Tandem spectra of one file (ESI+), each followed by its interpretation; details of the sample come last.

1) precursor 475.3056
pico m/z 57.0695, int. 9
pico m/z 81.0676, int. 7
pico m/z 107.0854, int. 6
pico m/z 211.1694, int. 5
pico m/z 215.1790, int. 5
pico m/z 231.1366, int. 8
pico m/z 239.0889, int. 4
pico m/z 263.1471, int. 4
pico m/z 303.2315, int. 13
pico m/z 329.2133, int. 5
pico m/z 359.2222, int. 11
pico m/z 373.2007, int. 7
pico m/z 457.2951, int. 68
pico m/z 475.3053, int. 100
Tentative composition C28H43O6+. This scan alone may not settle the call. RT 733 s.
Annotated peaks: 475.3053 C28H43O6+ (precursor) | 457.2951 C28H41O5+ loss of H2O | 373.2007 C22H29O5+ | 359.2222 C22H31O4+ | 303.2315 C20H31O2+ | 263.1471 C12H23O6+ | 231.1366 C15H19O2+ | 215.1790 C16H23+ | 211.1694 C13H23O2+ | 107.0854 C8H11+ | 57.0695 C4H9+

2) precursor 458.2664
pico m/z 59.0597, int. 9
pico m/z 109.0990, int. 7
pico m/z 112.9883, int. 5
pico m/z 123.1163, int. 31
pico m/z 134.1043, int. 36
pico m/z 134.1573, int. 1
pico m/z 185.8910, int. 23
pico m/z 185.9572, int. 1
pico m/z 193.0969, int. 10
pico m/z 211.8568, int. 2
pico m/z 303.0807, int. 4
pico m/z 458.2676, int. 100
Fragments with one fitting formula: 123.1163 C9H15+, 59.0597 C2H7N2+. RT 739 s.

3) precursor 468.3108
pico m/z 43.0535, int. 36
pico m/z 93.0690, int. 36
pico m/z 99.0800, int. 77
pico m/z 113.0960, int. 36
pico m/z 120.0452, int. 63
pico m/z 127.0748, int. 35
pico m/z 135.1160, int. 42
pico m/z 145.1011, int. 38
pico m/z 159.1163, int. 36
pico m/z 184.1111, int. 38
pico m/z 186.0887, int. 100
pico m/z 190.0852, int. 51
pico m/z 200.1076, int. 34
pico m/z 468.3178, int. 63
Fragments with one fitting formula: 159.1163 C12H15+, 145.1011 C11H13+, 135.1160 C10H15+, 113.0960 C7H13O+, 93.0690 C7H9+, 43.0535 C3H7+. RT 742 s.

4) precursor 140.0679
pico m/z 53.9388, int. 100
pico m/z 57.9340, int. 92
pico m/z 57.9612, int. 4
Tentative composition C5H11NNaO2+. This scan alone may not settle the call. Some main peaks are unassigned, so the spectrum may be mixed. RT 751 s.

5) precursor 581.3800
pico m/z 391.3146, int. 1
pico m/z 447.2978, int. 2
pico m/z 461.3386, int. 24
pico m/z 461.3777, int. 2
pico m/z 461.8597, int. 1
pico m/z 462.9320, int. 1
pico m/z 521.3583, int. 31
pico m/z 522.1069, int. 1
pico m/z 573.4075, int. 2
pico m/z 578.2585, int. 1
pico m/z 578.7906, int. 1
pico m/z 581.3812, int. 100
Tentative composition C34H54NaO6+. RT 760 s.
Annotated peaks: 581.3812 C34H54NaO6+ (precursor) | 521.3583 C32H50NaO4+ loss of C2H4O2 | 461.3777 C33H49O+

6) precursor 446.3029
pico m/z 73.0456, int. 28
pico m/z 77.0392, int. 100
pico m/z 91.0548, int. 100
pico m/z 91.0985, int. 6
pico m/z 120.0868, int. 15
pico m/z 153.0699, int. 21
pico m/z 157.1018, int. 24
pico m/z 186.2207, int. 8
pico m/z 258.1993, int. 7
Fragments with one fitting formula: 91.0548 C7H7+, 77.0392 C6H5+. Tentative formulas, best first: C23H45NO5P+ (score 0.14, explains 68%). RT 762 s.

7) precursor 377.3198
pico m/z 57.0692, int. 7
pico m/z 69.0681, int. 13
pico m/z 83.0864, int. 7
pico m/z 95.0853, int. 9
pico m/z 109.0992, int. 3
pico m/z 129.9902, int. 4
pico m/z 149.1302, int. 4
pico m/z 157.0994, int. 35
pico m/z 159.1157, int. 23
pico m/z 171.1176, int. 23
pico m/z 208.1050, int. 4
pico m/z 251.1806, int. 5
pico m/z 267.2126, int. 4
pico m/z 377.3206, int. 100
Tentative composition C28H41+. This scan alone may not settle the call. RT 762 s.

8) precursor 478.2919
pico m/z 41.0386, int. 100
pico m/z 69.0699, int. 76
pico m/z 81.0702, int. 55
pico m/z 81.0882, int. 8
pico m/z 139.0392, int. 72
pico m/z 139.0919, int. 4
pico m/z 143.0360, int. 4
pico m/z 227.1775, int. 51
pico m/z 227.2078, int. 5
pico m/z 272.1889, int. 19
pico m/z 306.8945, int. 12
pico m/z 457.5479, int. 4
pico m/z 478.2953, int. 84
Fragments with one fitting formula: 139.0392 C7H7O3+, 81.0702 C6H9+, 69.0699 C5H9+, 41.0386 C3H5+. RT 763 s.

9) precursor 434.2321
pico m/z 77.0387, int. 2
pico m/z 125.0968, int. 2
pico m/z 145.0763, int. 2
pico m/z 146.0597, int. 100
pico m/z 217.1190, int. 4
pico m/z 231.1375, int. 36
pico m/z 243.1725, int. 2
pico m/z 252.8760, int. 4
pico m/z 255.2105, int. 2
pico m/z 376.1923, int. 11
Ion C27H32NO4+, likely [M+H]+ of C27H31NO4; structure open. RT 767 s.
Annotated peaks: 231.1375 C15H19O2+ | 146.0597 C9H8NO+

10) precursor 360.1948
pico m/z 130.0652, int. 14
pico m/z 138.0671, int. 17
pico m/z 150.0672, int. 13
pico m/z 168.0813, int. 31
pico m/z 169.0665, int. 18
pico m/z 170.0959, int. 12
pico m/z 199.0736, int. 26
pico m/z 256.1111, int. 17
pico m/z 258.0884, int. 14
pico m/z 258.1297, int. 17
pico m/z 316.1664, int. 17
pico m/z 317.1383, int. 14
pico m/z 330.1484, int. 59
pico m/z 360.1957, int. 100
Fragments with one fitting formula: 170.0959 C12H12N+, 168.0813 C12H10N+, 130.0652 C9H8N+. Tentative formulas, best first: C16H30N3O4S+ (score 0.14, explains 85%). RT 768 s.

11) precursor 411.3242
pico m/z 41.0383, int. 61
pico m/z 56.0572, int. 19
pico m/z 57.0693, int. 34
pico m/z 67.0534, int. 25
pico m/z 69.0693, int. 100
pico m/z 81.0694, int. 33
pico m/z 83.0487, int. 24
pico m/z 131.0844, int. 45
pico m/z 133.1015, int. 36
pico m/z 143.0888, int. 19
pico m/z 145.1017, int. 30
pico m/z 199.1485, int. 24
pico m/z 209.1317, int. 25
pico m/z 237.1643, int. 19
The ion is C28H43O2+. This scan alone may not settle the call. RT 772 s.
Annotated peaks: 237.1643 C18H21+ | 209.1317 C16H17+ | 199.1485 C15H19+ | 145.1017 C11H13+ | 133.1015 C10H13+ | 131.0844 C10H11+ | 83.0487 C5H7O+ | 81.0694 C6H9+ | 69.0693 C5H9+ | 67.0534 C5H7+ | 57.0693 C4H9+ | 41.0383 C3H5+

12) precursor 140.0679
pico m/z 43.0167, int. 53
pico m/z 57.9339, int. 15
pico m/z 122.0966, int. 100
Tentative composition C5H11NNaO2+. This scan alone may not settle the call. Some main peaks are unassigned, so the spectrum may be mixed. RT 780 s.

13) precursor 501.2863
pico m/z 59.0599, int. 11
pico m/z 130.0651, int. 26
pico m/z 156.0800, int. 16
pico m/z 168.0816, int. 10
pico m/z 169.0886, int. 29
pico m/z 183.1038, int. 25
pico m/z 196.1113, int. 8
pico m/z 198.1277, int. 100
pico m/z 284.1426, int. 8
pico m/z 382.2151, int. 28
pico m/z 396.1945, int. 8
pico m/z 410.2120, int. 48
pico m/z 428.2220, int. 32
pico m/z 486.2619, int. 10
Fragments with one fitting formula: 156.0800 C11H10N+, 130.0651 C9H8N+, 59.0599 C2H7N2+. RT 783 s.

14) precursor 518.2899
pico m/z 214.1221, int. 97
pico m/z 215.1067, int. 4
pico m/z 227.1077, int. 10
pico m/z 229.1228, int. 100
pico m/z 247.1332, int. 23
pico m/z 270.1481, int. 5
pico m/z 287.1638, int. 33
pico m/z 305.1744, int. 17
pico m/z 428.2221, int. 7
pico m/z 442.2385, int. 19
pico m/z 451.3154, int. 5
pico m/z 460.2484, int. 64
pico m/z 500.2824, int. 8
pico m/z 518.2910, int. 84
Ion C32H40NO5+, likely [M+H]+ of C32H39NO5; structure open. Likely class: Naphthopyrans. RT 792 s.
Annotated peaks: 518.2910 C32H40NO5+ (precursor) | 460.2484 C29H34NO4+ loss of C3H6O | 442.2385 C29H32NO3+ loss of C3H8O2 | 428.2221 C28H30NO3+ loss of C4H10O2 | 305.1744 C18H25O4+ | 287.1638 C18H23O3+ | 270.1481 C17H20NO2+ | 247.1332 C15H19O3+ | 229.1228 C15H17O2+ | 215.1067 C14H15O2+ | 214.1221 C14H16NO+

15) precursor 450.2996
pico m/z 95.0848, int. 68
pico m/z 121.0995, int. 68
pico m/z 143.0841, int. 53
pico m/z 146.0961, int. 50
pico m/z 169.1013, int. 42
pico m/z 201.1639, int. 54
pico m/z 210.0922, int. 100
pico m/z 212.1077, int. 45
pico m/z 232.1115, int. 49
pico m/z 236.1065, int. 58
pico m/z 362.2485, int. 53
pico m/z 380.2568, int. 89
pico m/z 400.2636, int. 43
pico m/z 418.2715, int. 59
Tentative composition C29H40NO3+. RT 797 s.
Annotated peaks: 418.2715 C28H36NO2+ loss of CH4O | 400.2636 C28H34NO+ loss of CH6O2 | 380.2568 C25H34NO2+ loss of C4H6O | 362.2485 C25H32NO+ loss of C4H8O2 | 236.1065 C16H14NO+ | 232.1115 C17H14N+ | 212.1077 C14H14NO+ | 201.1639 C15H21+ | 169.1013 C13H13+ | 146.0961 C10H12N+ | 95.0848 C7H11+
Structure candidates for C29H39NO3 [M+H]+, most likely first: Onapristone, CN(C)c1ccc(C2CC3(C)C(CCC3(O)CCCO)C3CCC4=CC(=O)CCC4=C23)cc1 (0.30) | heronamide C, CCCC=CC=CCC1CC=CC=C(C)C=CC=CC(O)C(O)C=C(C)C=CC=CC(=O)N1 (0.09) | something else (0.61)

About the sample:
Sample origin: Aspergillus section Flavi
MS platform: Agilent Quadrupole Time-of-Flight LC/MS
Run details: medium: Czapek yeast agar (CYA); material: agar culture plugs; extract: isopropanol:ethyl acetate (1:3) with 1% formic acid; time: 7 days
Data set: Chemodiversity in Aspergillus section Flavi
